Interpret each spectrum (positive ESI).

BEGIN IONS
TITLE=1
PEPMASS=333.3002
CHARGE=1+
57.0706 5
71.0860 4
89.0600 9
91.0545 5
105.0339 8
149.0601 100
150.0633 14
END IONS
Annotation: Likely formula C19H40O4 ([M+H]+, ion C19H41O4+). Retention time: 297 s.

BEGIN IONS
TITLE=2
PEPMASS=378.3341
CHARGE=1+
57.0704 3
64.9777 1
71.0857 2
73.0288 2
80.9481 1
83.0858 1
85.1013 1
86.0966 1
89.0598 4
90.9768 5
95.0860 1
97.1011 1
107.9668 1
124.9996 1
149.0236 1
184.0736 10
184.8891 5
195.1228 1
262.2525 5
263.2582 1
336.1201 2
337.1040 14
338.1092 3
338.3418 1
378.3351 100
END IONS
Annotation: Small ions: 97.1011 C7H13+, 89.0598 C4H9O2+, 86.0966 C5H12N+, 85.1013 C6H13+, 83.0858 C6H11+, 73.0288 C3H5O2+, 71.0857 C5H11+, 57.0704 C4H9+. Commonly read as 89.0598 (polyethylene glycol unit), though other structures fit. No confident formula. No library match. Retention time: 298 s.

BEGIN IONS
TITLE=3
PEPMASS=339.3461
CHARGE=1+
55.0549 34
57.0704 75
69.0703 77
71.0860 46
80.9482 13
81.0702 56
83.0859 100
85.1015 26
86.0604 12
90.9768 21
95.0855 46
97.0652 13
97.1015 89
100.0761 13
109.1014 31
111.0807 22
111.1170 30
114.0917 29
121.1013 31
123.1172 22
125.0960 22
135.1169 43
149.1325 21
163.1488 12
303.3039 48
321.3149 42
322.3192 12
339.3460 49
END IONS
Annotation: Small ions: 135.1169 C10H15+, 123.1172 C9H15+, 121.1013 C9H13+, 111.1170 C8H15+, 109.1014 C8H13+, 100.0761 C5H10NO+, 97.1015 C7H13+, 95.0855 C7H11+, 86.0604 C4H8NO+, 85.1015 C6H13+, 83.0859 C6H11+, 81.0702 C6H9+, 71.0860 C5H11+, 69.0703 C5H9+, 57.0704 C4H9+, 55.0549 C4H7+. No confident formula. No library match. Retention time: 298 s.

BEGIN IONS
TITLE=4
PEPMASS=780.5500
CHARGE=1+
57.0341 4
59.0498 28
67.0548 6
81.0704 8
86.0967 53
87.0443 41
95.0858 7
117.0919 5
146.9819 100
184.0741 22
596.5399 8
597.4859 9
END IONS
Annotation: Probably PC 34:2, C42H80NO8P, as [M+Na]+. A better scan would help confirm this. Retention time: 299 s.
Peak formulas, by exact mass: 146.9819: C2H5NaO4P+; 117.0919: C6H13O2+; 95.0858: C7H11+; 87.0443: C4H7O2+; 86.0967: C5H12N+; 81.0704: C6H9+; 67.0548: C5H7+; 59.0498: C3H7O+; 57.0341: C3H5O+

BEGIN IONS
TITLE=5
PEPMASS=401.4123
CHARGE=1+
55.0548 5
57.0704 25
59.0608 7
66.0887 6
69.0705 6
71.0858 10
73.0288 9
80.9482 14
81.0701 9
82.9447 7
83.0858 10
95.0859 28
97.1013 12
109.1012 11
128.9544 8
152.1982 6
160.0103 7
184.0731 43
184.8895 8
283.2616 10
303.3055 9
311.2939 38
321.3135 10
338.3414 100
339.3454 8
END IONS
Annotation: Small ions: 109.1012 C8H13+, 97.1013 C7H13+, 95.0859 C7H11+, 83.0858 C6H11+, 81.0701 C6H9+, 73.0288 C3H5O2+, 71.0858 C5H11+, 69.0705 C5H9+, 59.0608 C2H7N2+, 57.0704 C4H9+, 55.0548 C4H7+. No confident formula. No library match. Retention time: 299 s.

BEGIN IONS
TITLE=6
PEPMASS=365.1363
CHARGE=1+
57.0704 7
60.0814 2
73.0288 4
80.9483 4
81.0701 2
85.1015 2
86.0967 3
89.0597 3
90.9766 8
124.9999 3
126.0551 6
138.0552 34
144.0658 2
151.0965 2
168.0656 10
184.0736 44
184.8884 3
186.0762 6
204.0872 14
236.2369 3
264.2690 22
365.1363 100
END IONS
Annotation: Small ions: 89.0597 C4H9O2+, 86.0967 C5H12N+, 85.1015 C6H13+, 73.0288 C3H5O2+, 60.0814 C3H10N+, 57.0704 C4H9+. No confident formula. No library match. Retention time: 301 s.

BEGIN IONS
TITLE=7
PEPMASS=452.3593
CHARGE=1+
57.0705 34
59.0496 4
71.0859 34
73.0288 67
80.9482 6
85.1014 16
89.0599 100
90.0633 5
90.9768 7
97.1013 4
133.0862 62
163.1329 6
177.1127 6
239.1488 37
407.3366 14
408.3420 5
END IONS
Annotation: Likely formula C23H46O7 ([M+NH4]+, ion C23H50NO7+). Class: Carboxylic acids and derivatives. Retention time: 301 s.
Possible structures for C23H46O7 [M+NH4]+ (probability): CCCCCCCCCCCCOCCOCCOCCOCCOCCOC=O (in silico), p=9%; C=CCCCCCCCCCOCCOCCOCCOCCOCCOCCO, p=7%; something else, p=84%
Peak formulas, by exact mass: 407.3366: C22H47O6+ loss of CH3NO; 239.1488: C10H23O6+; 177.1127: C8H17O4+; 163.1329: C8H19O3+; 133.0862: C6H13O3+; 97.1013: C7H13+; 89.0599: C4H9O2+; 85.1014: C6H13+; 73.0288: C3H5O2+; 71.0859: C5H11+; 59.0496: C3H7O+; 57.0705: C4H9+

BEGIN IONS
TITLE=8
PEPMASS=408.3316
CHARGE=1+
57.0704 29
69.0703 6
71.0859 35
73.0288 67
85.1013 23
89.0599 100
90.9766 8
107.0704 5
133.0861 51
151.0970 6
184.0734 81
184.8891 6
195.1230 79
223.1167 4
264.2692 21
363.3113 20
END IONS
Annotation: Mass differences fit CH3NO to 363.3113. Small ions: 107.0704 C4H11O3+, 89.0599 C4H9O2+, 85.1013 C6H13+, 73.0288 C3H5O2+, 71.0859 C5H11+, 69.0703 C5H9+, 57.0704 C4H9+. Commonly read as 89.0599 (polyethylene glycol unit), though other structures fit. No confident formula. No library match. Retention time: 304 s.

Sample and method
Source: Homo sapiens
MS platform: Q Exactive
Method: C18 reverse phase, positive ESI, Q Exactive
Extract: ethanol-water (9:1)
Run type: standard
